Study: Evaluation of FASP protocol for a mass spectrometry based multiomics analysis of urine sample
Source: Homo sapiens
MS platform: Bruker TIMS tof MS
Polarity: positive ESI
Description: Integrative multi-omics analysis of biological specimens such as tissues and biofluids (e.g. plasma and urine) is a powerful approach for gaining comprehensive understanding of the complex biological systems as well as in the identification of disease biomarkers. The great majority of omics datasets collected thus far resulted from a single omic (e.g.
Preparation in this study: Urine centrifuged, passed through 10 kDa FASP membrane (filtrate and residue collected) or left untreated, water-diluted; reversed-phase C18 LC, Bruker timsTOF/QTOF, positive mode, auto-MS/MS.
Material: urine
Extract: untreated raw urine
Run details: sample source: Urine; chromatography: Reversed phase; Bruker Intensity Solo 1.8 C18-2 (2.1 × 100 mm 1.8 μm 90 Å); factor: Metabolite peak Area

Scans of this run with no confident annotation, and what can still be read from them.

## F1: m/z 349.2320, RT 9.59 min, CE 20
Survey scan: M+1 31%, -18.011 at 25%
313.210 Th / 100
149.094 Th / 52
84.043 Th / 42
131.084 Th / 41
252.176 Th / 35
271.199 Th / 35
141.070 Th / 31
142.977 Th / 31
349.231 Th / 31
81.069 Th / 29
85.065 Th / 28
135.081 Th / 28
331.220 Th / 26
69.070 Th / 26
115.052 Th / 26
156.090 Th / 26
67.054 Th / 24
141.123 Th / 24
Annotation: Ion formula C21H33O4+; adduct and structure open. A better scan would help confirm this.

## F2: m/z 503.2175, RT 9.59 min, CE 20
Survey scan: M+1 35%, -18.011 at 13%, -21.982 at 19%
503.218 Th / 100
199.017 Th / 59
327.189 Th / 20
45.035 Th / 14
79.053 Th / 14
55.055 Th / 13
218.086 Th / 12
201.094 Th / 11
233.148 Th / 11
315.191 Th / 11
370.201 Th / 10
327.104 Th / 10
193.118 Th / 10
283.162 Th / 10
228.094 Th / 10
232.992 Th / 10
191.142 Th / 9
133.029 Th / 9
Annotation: Tentative composition C25H36NaO9+. A better scan would help confirm this. Estimated probability 0.72.
Peak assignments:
- 503.218 C25H36NaO9+ precursor
- 327.189 C19H28NaO3+
- 233.148 C13H22NaO2+
- 193.118 C10H18NaO2+
- 133.029 C8H5O2+
- 79.053 C6H7+
- 55.055 C4H7+
- 45.035 C2H5O+

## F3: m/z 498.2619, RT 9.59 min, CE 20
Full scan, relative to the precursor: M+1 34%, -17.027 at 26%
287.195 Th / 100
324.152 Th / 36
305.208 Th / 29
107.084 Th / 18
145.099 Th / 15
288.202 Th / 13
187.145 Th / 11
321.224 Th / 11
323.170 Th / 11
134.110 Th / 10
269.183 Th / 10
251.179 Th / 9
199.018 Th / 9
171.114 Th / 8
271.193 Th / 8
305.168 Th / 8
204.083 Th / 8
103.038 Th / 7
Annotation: Tentative composition C25H40NO9+. A better scan would help confirm this.

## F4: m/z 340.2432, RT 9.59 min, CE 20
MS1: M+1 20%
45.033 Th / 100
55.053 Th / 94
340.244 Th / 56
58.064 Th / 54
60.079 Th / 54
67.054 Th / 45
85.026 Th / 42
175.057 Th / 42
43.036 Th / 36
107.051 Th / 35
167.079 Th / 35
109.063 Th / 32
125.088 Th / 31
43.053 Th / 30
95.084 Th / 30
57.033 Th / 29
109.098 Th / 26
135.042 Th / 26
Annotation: Tentative composition C19H34NO4+. A better scan would help confirm this. Estimated probability 0.76.
Peak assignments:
- 340.244 C19H34NO4+ precursor
- 135.042 C8H7O2+
- 109.063 C7H9O+
- 95.084 C7H11+
- 85.026 C4H5O2+
- 67.054 C5H7+
- 60.079 C3H10N+
- 58.064 C3H8N+
- 57.033 C3H5O+
- 55.053 C4H7+
- 45.033 C2H5O+
- 43.053 C3H7+

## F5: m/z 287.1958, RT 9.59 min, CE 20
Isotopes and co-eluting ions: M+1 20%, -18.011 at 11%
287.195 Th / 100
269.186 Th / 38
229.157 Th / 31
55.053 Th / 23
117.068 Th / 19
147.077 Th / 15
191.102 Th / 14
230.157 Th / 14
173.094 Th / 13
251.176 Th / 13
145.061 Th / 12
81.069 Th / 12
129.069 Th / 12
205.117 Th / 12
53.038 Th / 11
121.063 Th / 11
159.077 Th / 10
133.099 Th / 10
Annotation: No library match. Formula: undetermined. Losses from the precursor: H2O to 269.186, 2 H2O to 251.176. By mass alone: 55.053 C4H7+.

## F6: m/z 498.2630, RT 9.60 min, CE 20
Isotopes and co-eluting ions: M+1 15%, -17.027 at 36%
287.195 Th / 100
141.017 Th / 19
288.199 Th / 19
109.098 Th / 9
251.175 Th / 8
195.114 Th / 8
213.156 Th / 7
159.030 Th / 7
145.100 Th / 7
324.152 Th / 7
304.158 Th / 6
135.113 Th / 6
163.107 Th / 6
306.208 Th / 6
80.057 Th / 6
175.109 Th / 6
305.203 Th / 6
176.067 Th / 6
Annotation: Tentative composition C25H40NO9+. A better scan would help confirm this.

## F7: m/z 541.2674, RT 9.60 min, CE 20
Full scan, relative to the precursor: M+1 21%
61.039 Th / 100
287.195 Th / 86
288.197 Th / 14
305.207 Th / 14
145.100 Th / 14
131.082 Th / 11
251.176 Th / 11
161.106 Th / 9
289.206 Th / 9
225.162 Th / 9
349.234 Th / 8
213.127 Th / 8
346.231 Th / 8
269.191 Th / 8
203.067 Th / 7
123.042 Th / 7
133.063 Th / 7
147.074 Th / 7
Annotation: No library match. Formula: undetermined. By mass alone: 147.074 C5H11N2O3+.

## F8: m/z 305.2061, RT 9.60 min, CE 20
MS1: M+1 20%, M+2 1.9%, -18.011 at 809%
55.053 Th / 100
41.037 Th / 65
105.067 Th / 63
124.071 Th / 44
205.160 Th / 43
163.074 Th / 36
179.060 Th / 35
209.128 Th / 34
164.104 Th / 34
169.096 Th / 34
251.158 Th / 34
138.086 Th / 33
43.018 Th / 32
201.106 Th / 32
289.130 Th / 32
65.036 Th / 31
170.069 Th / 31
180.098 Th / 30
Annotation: Ion formula C19H29O3+; adduct and structure open. A better scan would help confirm this. Some main peaks are unassigned, so the spectrum may be mixed.

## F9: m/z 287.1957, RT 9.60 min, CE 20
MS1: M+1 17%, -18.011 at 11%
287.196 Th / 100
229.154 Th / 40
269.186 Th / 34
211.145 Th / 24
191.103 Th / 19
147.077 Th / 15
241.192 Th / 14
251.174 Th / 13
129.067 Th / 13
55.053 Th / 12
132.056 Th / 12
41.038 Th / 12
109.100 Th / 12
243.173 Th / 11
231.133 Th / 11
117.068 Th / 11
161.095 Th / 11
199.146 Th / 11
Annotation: Ion formula C19H27O2+; adduct and structure open. A better scan would help confirm this.

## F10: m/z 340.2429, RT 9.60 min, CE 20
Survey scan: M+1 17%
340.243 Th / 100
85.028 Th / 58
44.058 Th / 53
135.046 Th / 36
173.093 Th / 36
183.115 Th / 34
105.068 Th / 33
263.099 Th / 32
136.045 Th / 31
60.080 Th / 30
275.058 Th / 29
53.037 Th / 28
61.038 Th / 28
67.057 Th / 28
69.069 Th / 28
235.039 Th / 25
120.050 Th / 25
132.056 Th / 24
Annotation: Tentative composition C19H34NO4+. A better scan would help confirm this. Some main peaks are unassigned, so the spectrum may be mixed.

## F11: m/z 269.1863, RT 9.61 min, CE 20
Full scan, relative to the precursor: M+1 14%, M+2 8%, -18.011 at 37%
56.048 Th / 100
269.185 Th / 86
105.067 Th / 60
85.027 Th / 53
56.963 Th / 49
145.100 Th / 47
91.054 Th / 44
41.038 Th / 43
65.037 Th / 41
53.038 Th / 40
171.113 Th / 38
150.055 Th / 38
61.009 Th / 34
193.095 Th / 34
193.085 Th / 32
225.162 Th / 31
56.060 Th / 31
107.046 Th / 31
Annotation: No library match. Formula: undetermined. By mass alone: 56.048 C3H6N+, 41.038 C3H5+.

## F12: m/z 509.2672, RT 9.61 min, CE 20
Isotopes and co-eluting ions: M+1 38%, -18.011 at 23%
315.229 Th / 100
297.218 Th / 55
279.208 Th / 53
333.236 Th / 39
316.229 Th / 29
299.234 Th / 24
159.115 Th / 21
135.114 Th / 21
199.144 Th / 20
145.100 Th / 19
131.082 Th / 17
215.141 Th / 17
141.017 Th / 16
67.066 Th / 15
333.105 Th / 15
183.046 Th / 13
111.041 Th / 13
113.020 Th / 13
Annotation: Ion formula C27H41O9+; adduct and structure open. A better scan would help confirm this. Estimated probability 0.93.
Peak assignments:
- 315.229 C21H31O2+
- 299.234 C21H31O+
- 297.218 C21H29O+
- 279.208 C21H27+
- 215.141 C15H19O+
- 159.115 C12H15+
- 145.100 C11H13+
- 141.017 C6H5O4+

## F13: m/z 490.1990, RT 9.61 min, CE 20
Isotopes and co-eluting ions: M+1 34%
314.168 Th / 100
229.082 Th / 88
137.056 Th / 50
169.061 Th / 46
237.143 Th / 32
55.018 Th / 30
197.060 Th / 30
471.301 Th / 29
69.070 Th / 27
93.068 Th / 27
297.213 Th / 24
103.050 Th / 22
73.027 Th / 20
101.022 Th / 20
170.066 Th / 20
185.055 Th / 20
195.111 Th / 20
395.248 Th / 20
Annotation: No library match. Candidate ion formulas, none certain: C20H32N3O11+ (score 0.15, explains 91%). Losses from the precursor: C6H8O6 to 314.168. By mass alone: 73.027 C3H5O2+, 69.070 C5H9+, 55.018 C3H3O+.

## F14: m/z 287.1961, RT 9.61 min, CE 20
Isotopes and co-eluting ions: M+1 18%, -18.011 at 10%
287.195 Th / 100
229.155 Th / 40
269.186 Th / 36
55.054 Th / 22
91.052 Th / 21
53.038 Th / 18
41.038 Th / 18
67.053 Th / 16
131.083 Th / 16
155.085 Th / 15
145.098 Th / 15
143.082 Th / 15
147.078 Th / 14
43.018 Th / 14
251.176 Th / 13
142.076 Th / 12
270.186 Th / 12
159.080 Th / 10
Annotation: Tentative composition C17H28NaO2+. Estimated probability 0.75.
Peak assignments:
- 287.195 C17H28NaO2+ precursor
- 269.186 C17H26NaO+
- 229.155 C14H22NaO+
- 55.054 C4H7+
- 53.038 C4H5+
- 43.018 C2H3O+
- 41.038 C3H5+

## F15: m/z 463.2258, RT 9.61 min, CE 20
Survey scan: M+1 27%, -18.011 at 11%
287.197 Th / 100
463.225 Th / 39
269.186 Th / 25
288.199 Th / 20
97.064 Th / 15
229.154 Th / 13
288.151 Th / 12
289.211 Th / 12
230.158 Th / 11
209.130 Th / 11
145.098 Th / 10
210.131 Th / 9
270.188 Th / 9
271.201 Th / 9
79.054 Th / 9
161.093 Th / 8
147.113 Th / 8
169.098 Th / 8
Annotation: Tentative composition C25H35O8+. A better scan would help confirm this. Estimated probability 0.79.
Peak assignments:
- 463.225 C25H35O8+ precursor
- 289.211 C19H29O2+
- 287.197 C19H27O2+
- 271.201 C19H27O+
- 269.186 C19H25O+
- 209.130 C16H17+
- 97.064 C6H9O+
- 79.054 C6H7+

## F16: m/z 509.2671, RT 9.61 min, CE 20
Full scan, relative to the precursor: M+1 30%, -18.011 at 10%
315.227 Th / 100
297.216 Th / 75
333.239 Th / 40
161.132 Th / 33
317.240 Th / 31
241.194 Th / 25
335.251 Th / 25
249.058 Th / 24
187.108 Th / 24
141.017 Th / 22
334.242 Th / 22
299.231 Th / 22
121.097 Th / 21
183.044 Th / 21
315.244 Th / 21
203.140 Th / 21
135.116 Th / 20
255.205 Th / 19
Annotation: Tentative composition C27H41O9+. A better scan would help confirm this. Estimated probability 0.80.
Peak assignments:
- 333.239 C21H33O3+
- 315.227 C21H31O2+
- 249.058 C9H13O8+
- 241.194 C18H25+
- 203.140 C14H19O+
- 183.044 C12H7O2+
- 161.132 C12H17+
- 141.017 C6H5O4+
- 135.116 C10H15+

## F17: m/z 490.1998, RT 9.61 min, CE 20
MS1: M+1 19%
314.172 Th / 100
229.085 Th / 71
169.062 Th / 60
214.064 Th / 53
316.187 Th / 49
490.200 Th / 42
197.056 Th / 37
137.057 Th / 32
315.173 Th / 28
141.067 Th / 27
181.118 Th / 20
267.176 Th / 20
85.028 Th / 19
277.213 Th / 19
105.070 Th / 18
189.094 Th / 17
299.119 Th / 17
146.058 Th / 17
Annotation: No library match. Candidate ion formulas, none certain: C20H32N3O11+ (score 0.17, explains 92%). Losses from the precursor: C6H8O6 to 314.172.

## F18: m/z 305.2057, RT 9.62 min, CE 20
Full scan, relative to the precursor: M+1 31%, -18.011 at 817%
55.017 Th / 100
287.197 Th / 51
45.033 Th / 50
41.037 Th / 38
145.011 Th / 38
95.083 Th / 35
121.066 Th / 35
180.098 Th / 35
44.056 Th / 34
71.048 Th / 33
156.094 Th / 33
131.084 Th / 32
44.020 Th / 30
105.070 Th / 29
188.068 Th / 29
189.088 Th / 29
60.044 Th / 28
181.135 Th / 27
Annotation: Tentative composition C19H29O3+. A better scan would help confirm this.

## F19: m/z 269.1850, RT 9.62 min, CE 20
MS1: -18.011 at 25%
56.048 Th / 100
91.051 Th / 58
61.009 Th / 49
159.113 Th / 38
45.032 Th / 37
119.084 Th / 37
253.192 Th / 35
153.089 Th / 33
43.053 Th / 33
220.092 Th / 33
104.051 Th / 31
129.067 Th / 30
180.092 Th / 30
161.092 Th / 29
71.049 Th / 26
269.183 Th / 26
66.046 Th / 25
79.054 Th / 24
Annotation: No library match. Candidate ion formulas, none certain: C14H25N2O3+ (score 0.85, explains 90%). Top candidate: [M+H]+ of C14H24N2O3. If C14H25N2O3+: fragments: 161.092 C6H13N2O3+, 159.113 C7H15N2O2+, 153.089 C9H13O2+, 129.067 C5H9N2O2+, 119.084 C9H11+, 104.051 C7H6N+, 91.051 C2H7N2O2+, 79.054 C6H7+, 71.049 C4H7O+, 56.048 C3H6N+, 45.032 C2H5O+, 43.053 C3H7+.

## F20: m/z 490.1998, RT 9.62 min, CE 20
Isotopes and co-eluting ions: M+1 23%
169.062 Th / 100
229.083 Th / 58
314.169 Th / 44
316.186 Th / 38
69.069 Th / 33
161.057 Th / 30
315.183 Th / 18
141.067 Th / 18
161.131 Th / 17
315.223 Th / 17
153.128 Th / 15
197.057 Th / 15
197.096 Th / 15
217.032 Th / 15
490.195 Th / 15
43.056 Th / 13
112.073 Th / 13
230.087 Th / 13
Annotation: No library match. Candidate ion formulas, none certain: C20H32N3O11+ (score 0.13, explains 93%). Losses from the precursor: C6H8O6 to 314.169. By mass alone: 69.069 C5H9+, 43.056 C3H7+.

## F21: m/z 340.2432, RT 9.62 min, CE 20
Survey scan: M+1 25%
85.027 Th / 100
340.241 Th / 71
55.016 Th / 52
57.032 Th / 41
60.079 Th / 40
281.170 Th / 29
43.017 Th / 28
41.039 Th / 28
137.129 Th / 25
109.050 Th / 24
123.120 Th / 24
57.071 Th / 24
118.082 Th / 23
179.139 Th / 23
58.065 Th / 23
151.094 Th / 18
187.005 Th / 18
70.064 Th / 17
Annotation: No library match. Formula: undetermined. Losses from the precursor: C3H9N to 281.170. By mass alone: 70.064 C4H8N+, 60.079 C3H10N+, 58.065 C3H8N+, 57.071 C4H9+, 57.032 C3H5O+, 55.016 C3H3O+, 43.017 C2H3O+, 41.039 C3H5+. Commonly read as 70.064 (proline immonium), though other structures fit.

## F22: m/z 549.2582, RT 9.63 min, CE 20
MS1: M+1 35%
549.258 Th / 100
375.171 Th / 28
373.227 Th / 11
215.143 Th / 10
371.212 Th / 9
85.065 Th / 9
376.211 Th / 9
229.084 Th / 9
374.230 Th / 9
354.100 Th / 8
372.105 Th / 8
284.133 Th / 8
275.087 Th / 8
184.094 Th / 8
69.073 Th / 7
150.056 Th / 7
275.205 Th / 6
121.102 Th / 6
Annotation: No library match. Formula: undetermined. Losses from the precursor: C6H8O6 to 373.227. By mass alone: 121.102 C9H13+.

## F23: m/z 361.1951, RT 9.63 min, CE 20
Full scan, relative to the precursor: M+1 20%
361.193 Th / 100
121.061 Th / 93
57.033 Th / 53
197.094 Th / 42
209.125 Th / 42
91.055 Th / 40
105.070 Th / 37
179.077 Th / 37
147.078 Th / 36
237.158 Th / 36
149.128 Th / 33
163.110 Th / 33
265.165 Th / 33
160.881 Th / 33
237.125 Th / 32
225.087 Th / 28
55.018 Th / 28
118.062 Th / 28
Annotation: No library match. Formula: undetermined. By mass alone: 57.033 C3H5O+, 55.018 C3H3O+.

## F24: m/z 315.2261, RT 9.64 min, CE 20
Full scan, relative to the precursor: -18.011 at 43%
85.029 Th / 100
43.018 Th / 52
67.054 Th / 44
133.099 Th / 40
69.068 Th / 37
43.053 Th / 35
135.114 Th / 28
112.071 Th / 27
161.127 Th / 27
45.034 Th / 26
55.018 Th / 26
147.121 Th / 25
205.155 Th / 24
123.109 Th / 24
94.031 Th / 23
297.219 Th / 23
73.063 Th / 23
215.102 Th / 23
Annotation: Tentative composition C21H31O2+. A better scan would help confirm this. Estimated probability 0.77.
Ranked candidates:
- 0.06 Alfaxalone, CC(=O)C1CCC2C3CCC4CC(O)CCC4(C)C3C(=O)CC12C as [M+H-H2O]+
- 0.04 16-Dehydropregnenolone, CC(=O)C1=CCC2C3CC=C4CC(O)CCC4(C)C3CCC12C as [M+H]+
- 0.90 other
Peak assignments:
- 297.219 C21H29O+
- 205.155 C14H21O+
- 133.099 C10H13+
- 85.029 C4H5O2+
- 73.063 C4H9O+
- 67.054 C5H7+
- 55.018 C3H3O+
- 45.034 C2H5O+
- 43.053 C3H7+
- 43.018 C2H3O+

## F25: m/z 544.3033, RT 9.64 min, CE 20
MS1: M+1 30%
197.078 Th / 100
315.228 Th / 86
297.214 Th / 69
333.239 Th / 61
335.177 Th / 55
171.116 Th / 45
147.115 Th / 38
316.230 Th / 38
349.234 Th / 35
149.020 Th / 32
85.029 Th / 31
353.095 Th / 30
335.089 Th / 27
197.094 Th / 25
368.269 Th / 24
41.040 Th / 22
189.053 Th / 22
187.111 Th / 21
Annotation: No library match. Formula: undetermined. Losses from the precursor: C6H8O6 to 368.269. By mass alone: 85.029 C4H5O2+, 41.040 C3H5+.
